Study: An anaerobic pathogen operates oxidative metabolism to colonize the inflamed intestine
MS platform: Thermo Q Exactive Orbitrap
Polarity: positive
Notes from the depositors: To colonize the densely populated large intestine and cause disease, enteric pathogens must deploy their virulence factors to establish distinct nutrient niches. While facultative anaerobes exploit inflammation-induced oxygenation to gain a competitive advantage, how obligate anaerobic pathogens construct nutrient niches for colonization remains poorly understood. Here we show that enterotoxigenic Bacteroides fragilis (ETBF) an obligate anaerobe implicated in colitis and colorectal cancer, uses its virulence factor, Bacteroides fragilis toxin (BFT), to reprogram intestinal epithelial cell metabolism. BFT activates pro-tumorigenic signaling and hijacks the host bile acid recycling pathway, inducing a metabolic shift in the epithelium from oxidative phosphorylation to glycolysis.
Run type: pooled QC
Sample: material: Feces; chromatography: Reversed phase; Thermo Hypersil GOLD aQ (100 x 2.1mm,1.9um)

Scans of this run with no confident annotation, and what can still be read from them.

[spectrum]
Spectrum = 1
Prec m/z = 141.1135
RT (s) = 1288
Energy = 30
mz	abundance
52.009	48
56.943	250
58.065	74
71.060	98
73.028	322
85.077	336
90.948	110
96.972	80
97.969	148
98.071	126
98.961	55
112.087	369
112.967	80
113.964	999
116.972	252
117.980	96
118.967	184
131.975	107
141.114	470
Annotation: The ion is C6H13N4+. Much of the strong signal is not assigned to this ion. The spectrum may be mixed.

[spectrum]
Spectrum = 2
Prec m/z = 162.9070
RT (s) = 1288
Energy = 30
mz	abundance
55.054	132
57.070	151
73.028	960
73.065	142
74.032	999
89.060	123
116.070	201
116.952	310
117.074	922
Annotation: No confident match or formula. The spectrum may be mixed.

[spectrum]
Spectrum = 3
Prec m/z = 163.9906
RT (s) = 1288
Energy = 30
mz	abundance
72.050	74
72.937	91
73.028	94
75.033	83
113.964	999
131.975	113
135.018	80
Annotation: Likely inorganic or metal-containing ion.

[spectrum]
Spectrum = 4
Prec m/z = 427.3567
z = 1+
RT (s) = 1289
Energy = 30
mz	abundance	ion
57.070	229	C4H9+
107.967	353
165.091	999	C10H13O2+
177.165	218
213.777	180
214.016	145
215.181	216
409.347	411	C29H45O+ (H2O lost)
427.357	638	C29H47O2+ precursor
Annotation: Best ion formula, uncertain: C29H47O2+. A better scan would help confirm this.

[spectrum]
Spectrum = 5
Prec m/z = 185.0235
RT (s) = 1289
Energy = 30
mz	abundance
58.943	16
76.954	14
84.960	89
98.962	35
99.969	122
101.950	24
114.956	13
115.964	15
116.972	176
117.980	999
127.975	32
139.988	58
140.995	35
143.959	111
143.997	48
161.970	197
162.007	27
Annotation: Likely inorganic or metal-containing ion. A better scan would help confirm this. The spectrum may be mixed.

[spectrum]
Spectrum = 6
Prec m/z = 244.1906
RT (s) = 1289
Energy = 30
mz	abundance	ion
81.070	95	C6H9+
83.086	108	C6H11+
90.977	243
95.085	120	C7H11+
97.101	119	C7H13+
107.967	999
163.149	204	C12H19+ (CH7NO3 lost)
175.955	80
180.175	119	C12H22N+ (CH2O2 + H2O lost)
181.159	159	C12H21O+ (CH5NO2 lost)
184.137	82
226.180	613	C13H24NO2+ (H2O lost)
Annotation: Likely formula C13H25NO3 ([M+H]+, ion C13H26NO3+).
Candidates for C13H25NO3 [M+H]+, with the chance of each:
  N-Undecanoylglycine, CCCCCCCCCCC(=O)NCC(=O)O 4%
  12-formamidododecanoic acid, O=CNCCCCCCCCCCCC(=O)O 4%
  13-amino-13-oxotridecanoic acid, NC(=O)CCCCCCCCCCCC(=O)O (in silico) 4%
  not listed 88%

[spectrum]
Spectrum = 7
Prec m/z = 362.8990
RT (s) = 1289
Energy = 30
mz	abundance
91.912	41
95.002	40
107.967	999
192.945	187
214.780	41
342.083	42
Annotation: Likely inorganic or metal-containing ion.

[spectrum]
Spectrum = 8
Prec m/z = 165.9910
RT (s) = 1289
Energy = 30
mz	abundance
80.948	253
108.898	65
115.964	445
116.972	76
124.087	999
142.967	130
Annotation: Likely inorganic or metal-containing ion.

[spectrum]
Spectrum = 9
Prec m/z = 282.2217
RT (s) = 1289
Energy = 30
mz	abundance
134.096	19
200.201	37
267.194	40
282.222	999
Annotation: Best ion formula, uncertain: C20H28N+.

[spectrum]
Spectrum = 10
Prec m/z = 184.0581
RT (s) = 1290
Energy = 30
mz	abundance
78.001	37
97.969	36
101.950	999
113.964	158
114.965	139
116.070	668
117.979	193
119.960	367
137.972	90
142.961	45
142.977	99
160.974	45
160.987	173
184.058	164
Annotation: Likely inorganic or metal-containing ion.

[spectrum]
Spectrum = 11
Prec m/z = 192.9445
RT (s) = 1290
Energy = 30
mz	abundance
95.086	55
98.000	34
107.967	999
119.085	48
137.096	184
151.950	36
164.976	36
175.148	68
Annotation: Not annotated.

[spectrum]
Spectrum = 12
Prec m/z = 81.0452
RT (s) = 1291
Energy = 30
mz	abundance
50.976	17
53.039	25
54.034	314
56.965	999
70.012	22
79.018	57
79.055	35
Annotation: Losses from the precursor: HCN to 54.034. Small ions: 54.034 C3H4N+. The spectrum may be mixed.

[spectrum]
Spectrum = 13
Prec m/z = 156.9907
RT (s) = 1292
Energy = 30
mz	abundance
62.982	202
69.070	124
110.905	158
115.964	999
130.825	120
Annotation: Likely inorganic or metal-containing ion.

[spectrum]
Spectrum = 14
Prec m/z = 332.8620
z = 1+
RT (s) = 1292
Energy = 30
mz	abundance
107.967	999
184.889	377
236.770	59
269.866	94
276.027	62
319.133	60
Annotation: Likely inorganic or metal-containing ion.

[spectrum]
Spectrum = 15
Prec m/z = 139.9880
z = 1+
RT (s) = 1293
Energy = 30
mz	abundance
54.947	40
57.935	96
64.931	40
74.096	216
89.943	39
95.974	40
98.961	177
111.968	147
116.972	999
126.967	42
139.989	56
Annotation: Likely inorganic or metal-containing ion.

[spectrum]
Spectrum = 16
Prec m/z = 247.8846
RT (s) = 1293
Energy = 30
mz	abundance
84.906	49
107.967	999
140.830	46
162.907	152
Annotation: Likely inorganic or metal-containing ion.
